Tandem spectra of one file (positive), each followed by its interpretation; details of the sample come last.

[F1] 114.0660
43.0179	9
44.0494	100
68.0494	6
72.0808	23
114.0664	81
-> [M+H]+ of C4H7N3O, probably Creatinine, CN1CC(=O)NC1=N. Likely class: Carboxylic acids and derivatives. Eluted at 8.1 min. Energy setting: 50.
Candidates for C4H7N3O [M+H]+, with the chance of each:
  Creatinine, CN1CC(=O)NC1=N (86%)
  none of these (14%)
Fragment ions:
  43.0179 = C2H3O+ (C2H5N3 lost)
  44.0494 = C2H6N+ (C2H2N2O lost)
  114.0664 = C4H8N3O+ precursor

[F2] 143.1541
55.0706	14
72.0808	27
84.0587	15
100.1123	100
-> C8H19N2+; most likely C8H18N2 as [M+H]+. No structure assigned. Eluted at 8.1 min. Energy setting: 50.
Fragment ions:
  72.0808 = C4H10N+ (C4H9N lost)
  100.1123 = C6H14N+ (C2H5N lost)

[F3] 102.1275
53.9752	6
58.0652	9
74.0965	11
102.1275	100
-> C6H16N+; most likely C6H15N as [M+H]+. No structure assigned. Likely class: Organonitrogen compounds. Eluted at 8.1 min. Energy setting: 50.
Candidates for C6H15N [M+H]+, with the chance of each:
  Triethylamine, CCN(CC)CC (41%)
  hexylamine, CCCCCCN (24%)
  methanidyl(pentan-2-yl)azanium, [CH2-][NH2+]C(C)CCC (5%)
  none of these (30%)
Fragment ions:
  58.0652 = C3H8N+ (C3H8 lost)
  74.0965 = C4H12N+ (C2H4 lost)
  102.1275 = C6H16N+ precursor

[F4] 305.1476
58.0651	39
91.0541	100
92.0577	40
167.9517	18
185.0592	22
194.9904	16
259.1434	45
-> Precursor loses CH2O2 to 259.1434. Fragments with one fitting formula: 91.0541 C7H7+, 58.0651 C3H8N+. Possible markers: 91.0541 (benzyl or tropylium). The spectrum may be mixed. Eluted at 8.1 min. Energy setting: 50.

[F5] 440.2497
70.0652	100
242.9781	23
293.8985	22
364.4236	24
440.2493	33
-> C20H34N5O6+; most likely C20H33N5O6 as [M+H]+. No structure assigned. Likely class: Polypeptides. This scan alone may not settle the call. Eluted at 8.1 min. Energy setting: 50.
Candidates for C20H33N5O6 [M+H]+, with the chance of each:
  CC(C)C(N)C(=O)N1CCCC1C(=O)N1CCCC1C(=O)NC(CCC(N)=O)C(=O)O (in silico) (7%)
  CC(C)C(NC(=O)C1CCCN1C(=O)C1CCCN1)C(=O)NC(CCC(N)=O)C(=O)O (in silico) (5%)
  none of these (88%)
Fragment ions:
  70.0652 = C4H8N+
  440.2493 = C20H34N5O6+ precursor

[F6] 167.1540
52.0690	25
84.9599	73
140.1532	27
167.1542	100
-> Ion formula probably C10H19N2+. Some main peaks are unassigned, so the spectrum may be mixed. Eluted at 8.1 min. Energy setting: 50.

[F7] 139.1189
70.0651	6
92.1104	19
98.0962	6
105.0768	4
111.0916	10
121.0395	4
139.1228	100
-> Unknown. The spectrum may be mixed. Eluted at 8.1 min. Energy setting: 50.

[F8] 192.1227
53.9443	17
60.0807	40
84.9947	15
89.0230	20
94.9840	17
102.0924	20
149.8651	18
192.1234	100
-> Ion formula probably C8H18NO4+. Eluted at 8.1 min. Energy setting: 50.

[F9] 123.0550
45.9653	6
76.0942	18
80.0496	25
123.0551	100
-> C6H7N2O+; most likely C6H6N2O as [M+H]+. No structure assigned. The spectrum may be mixed. Eluted at 8.1 min. Energy setting: 50.
Candidates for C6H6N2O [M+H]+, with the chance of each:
  Nicotinamide, NC(=O)c1cccnc1 (43%)
  Isonicotinamide, NC(=O)c1ccncc1 (9%)
  4H-pyrrolo[1,2-e][1,2,5]oxadiazine, C1=NOc2cccn2C1 (8%)
  none of these (40%)
Fragment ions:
  80.0496 = C5H6N+ (HNCO lost)
  123.0551 = C6H7N2O+ precursor

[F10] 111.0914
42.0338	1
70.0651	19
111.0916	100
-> Ion formula C6H11N2+; adduct and structure open. This scan alone may not settle the call. Eluted at 8.1 min. Energy setting: 50.
Fragment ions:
  42.0338 = C2H4N+ (C4H7N lost)
  70.0651 = C4H8N+ (C2H3N lost)
  111.0916 = C6H11N2+ precursor

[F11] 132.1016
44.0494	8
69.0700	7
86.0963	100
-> [M+H]+ of C6H13NO2; probably Leucine, CC(C)CC(N)C(=O)O or a near isomer. Likely class: Carboxylic acids and derivatives. Eluted at 8.2 min. Energy setting: 50.
Candidates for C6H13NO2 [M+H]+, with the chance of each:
  Leucine, CC(C)CC(N)C(=O)O (82%)
  none of these (18%)
Fragment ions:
  44.0494 = C2H6N+ (C4H8O2 lost)
  69.0700 = C5H9+ (CH5NO2 lost)
  86.0963 = C5H12N+ (CH2O2 lost)

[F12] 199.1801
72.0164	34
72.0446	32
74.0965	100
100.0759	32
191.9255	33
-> C11H23N2O+; most likely C11H22N2O as [M+H]+. No structure assigned. Likely class: Organic carbonic acids and derivatives. Eluted at 8.2 min. Energy setting: 50.
Fragment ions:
  72.0446 = C3H6NO+
  74.0965 = C4H12N+
  100.0759 = C5H10NO+ (C6H13N lost)

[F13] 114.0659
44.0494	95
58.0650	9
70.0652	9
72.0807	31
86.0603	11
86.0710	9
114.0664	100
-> [M+H]+ of C4H7N3O, probably Creatinine, CN1CC(=O)NC1=N. Likely class: Carboxylic acids and derivatives. Eluted at 8.2 min. Energy setting: 50.
Candidates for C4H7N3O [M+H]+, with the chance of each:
  Creatinine, CN1CC(=O)NC1=N (87%)
  none of these (13%)
Fragment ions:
  44.0494 = C2H6N+ (C2H2N2O lost)
  58.0650 = C3H8N+ (CN2O lost)
  86.0710 = C3H8N3+ (CO lost)
  114.0664 = C4H8N3O+ precursor

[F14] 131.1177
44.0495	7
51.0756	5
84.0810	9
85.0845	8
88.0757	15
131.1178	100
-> [M+H]+ of C6H14N2O; best candidate, uncertain: 1-Piperazineethanol, OCCN1CCNCC1. Eluted at 8.2 min. Energy setting: 50.
Candidates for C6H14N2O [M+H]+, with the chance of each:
  1-Piperazineethanol, OCCN1CCNCC1 (52%)
  none of these (48%)
Fragment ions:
  44.0495 = C2H6N+ (C4H9NO lost)
  84.0810 = C5H10N+ (CH5NO lost)
  88.0757 = C4H10NO+ (C2H5N lost)
  131.1178 = C6H15N2O+ precursor

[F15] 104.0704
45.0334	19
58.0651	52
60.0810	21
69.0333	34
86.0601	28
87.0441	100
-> [M+H]+ of C4H9NO2, probably gamma-Aminobutyric acid, NCCCC(=O)O. Eluted at 8.2 min. Energy setting: 50.
Candidates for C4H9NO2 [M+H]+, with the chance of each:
  gamma-Aminobutyric acid, NCCCC(=O)O (72%)
  none of these (28%)
Fragment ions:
  45.0334 = C2H5O+ (C2H5NO lost)
  58.0651 = C3H8N+ (CH2O2 lost)
  60.0810 = C3H10N+ (CO2 lost)
  69.0333 = C4H5O+ (H2O + NH3 lost)
  86.0601 = C4H8NO+ (H2O lost)
  87.0441 = C4H7O2+ (NH3 lost)

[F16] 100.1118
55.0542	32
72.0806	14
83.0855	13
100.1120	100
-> C6H14N+; most likely C6H13N as [M+H]+. No structure assigned. Likely class: Organonitrogen compounds. Eluted at 8.2 min. Energy setting: 50.
Candidates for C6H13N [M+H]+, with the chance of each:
  Cyclohexylamine, NC1CCCCC1 (12%)
  2,2,3,3-tetramethylaziridine, CC1(C)NC1(C)C (4%)
  none of these (84%)
Fragment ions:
  55.0542 = C4H7+ (C2H7N lost)
  72.0806 = C4H10N+ (C2H4 lost)
  83.0855 = C6H11+ (NH3 lost)
  100.1120 = C6H14N+ precursor

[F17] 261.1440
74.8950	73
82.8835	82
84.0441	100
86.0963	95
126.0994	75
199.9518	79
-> Ion formula probably C11H21N2O5+. This scan alone may not settle the call. The spectrum may be mixed. Eluted at 8.2 min. Energy setting: 50.

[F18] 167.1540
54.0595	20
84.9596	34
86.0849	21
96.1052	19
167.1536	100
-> Ion formula probably C10H19N2+. Eluted at 8.2 min. Energy setting: 50.

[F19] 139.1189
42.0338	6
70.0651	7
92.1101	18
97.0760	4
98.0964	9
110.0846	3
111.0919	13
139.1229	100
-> No annotation. The spectrum may be mixed. Eluted at 8.2 min. Energy setting: 50.

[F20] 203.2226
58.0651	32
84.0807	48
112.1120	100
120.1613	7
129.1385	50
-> [M+H]+ of C10H26N4: Spermine, NCCCNCCCCNCCCN. Eluted at 8.2 min. Energy setting: 50.
Candidates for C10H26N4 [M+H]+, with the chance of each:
  Spermine, NCCCNCCCCNCCCN (92%)
  none of these (8%)
Fragment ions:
  58.0651 = C3H8N+
  84.0807 = C5H10N+
  129.1385 = C7H17N2+ (C3H10N2 lost)

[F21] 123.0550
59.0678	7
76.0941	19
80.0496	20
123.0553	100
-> C6H7N2O+; most likely C6H6N2O as [M+H]+. No structure assigned. Eluted at 8.2 min. Energy setting: 50.

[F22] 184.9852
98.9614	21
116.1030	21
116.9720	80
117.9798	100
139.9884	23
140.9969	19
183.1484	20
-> Reads as inorganic or metal-containing ion. Eluted at 8.2 min. Energy setting: 50.

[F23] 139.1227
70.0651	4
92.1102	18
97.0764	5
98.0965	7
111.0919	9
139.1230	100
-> Ion formula C8H15N2+; adduct and structure open. Eluted at 8.2 min. Energy setting: 50.
Fragment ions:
  70.0651 = C4H8N+ (C4H7N lost)
  97.0764 = C5H9N2+ (C3H6 lost)
  98.0965 = C6H12N+ (C2H3N lost)
  111.0919 = C6H11N2+ (C2H4 lost)
  139.1230 = C8H15N2+ precursor

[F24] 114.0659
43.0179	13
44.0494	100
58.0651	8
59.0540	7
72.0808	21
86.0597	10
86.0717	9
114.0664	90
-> [M+H]+ of C4H7N3O, probably Creatinine, CN1CC(=O)NC1=N. Eluted at 8.2 min. Energy setting: 50.
Candidates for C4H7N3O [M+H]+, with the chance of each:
  Creatinine, CN1CC(=O)NC1=N (87%)
  none of these (13%)
Fragment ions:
  43.0179 = C2H3O+ (C2H5N3 lost)
  44.0494 = C2H6N+ (C2H2N2O lost)
  58.0651 = C3H8N+ (CN2O lost)
  86.0717 = C3H8N3+ (CO lost)
  114.0664 = C4H8N3O+ precursor

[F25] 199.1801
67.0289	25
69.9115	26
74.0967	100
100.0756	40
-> C11H23N2O+; most likely C11H22N2O as [M+H]+. No structure assigned. Likely class: Organic carbonic acids and derivatives. Eluted at 8.2 min. Energy setting: 50.
Candidates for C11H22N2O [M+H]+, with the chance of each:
  3-cyclohexyl-1,1-diethylurea, CCN(CC)C(=O)NC1CCCCC1 (37%)
  none of these (63%)
Fragment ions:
  67.0289 = C3H3N2+
  74.0967 = C4H12N+
  100.0756 = C5H10NO+ (C6H13N lost)

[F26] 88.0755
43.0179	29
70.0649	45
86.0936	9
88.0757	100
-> C4H10NO+; most likely C4H9NO as [M+H]+. No structure assigned. Eluted at 8.3 min. Energy setting: 50.
Candidates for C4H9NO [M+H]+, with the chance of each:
  2-(1-Aziridinyl)ethanol, OCCN1CC1 (17%)
  3-aminobut-3-en-2-ol, C=C(N)C(C)O (5%)
  (1-methylaziridin-2-yl)methanol, CN1CC1CO (3%)
  none of these (75%)
Fragment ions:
  43.0179 = C2H3O+ (C2H7N lost)
  70.0649 = C4H8N+ (H2O lost)
  88.0757 = C4H10NO+ precursor

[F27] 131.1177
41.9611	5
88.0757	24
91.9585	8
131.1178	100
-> C6H15N2O+; most likely C6H14N2O as [M+H]+. No structure assigned. Eluted at 8.3 min. Energy setting: 50.
Fragment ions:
  88.0757 = C4H10NO+ (C2H5N lost)
  131.1178 = C6H15N2O+ precursor

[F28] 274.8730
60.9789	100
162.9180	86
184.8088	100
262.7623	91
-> Reads as inorganic or metal-containing ion. Eluted at 8.3 min. Energy setting: 50.

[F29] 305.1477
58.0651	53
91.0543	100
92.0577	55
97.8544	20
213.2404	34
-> Fragments with one fitting formula: 91.0543 C7H7+, 58.0651 C3H8N+. Possible markers: 91.0543 (benzyl or tropylium). Eluted at 8.3 min. Energy setting: 50.

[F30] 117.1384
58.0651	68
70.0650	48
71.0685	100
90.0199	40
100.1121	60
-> C6H17N2+; most likely C6H16N2 as [M+H]+. No structure assigned. Some main peaks are unassigned, so the spectrum may be mixed. The spectrum may be mixed. Eluted at 8.3 min. Energy setting: 50.

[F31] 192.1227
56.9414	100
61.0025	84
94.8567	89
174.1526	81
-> Ion formula probably C8H18NO4+. Some main peaks are unassigned, so the spectrum may be mixed. Eluted at 8.3 min. Energy setting: 50.

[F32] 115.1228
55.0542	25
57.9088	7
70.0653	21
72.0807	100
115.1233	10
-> C6H15N2+; most likely C6H14N2 as [M+H]+. No structure assigned. Eluted at 8.3 min. Energy setting: 50.
Candidates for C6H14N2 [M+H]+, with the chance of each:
  2,4,5-trimethylimidazolidine, CC1NC(C)C(C)N1 (5%)
  2-methyl-1,3-diazepane, CC1NCCCCN1 (4%)
  N'-ethenylbutane-1,4-diamine, C=CNCCCCN (4%)
  2-(aziridin-1-yl)-2-methylpropan-1-amine, CC(C)(CN)N1CC1 (3%)
  none of these (84%)
Fragment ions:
  55.0542 = C4H7+ (C2H8N2 lost)
  70.0653 = C4H8N+ (C2H7N lost)
  72.0807 = C4H10N+ (C2H5N lost)
  115.1233 = C6H15N2+ precursor

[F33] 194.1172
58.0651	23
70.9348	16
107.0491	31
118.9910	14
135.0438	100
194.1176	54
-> Precursor loses C3H9N to 135.0438. Fragments with one fitting formula: 107.0491 C7H7O+, 58.0651 C3H8N+. Eluted at 8.3 min. Energy setting: 50.

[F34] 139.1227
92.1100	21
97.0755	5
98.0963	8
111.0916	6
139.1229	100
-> Ion formula C8H15N2+; adduct and structure open. Eluted at 8.3 min. Energy setting: 50.

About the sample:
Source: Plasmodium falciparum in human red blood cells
Instrument: Thermo Orbitrap Exploris 240
Sample: strain: PfD7-GFP; health: infected; material: red blood cells; time: 12 h; treatment: vehicle (DMSO); chromatography: HILIC; Atlantis Premier BEH Z-HILIC (100 x 2.1mm, 1.7um)
Study: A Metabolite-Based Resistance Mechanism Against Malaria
